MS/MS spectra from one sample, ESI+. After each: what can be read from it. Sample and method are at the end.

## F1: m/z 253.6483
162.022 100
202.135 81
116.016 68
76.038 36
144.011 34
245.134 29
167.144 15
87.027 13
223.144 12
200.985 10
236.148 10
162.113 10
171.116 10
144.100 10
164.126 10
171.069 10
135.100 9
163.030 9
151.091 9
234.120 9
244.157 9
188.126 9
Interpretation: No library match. No formula scored well. Retention time: 196 s.

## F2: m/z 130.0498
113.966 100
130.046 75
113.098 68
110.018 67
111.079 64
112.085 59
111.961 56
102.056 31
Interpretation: Tentative composition C5H8NO3+. Possibly formed in the source. Retention time: 129 s.

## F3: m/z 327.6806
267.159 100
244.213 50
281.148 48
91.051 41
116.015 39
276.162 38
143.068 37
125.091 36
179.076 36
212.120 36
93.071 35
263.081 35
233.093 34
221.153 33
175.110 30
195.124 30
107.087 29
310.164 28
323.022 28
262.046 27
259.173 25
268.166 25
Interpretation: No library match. No formula scored well. Small ions: 107.087 C8H11+, 93.071 C7H9+. Retention time: 195 s.

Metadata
Organism or sample type: Homo sapiens
MS platform: maXis
Time: week 0.5
Clinical group: healthy
Material: skin swab, Armpit
Method: C18 positive ESI, maXis Q-TOF
Treatment: personal products before study
Dataset: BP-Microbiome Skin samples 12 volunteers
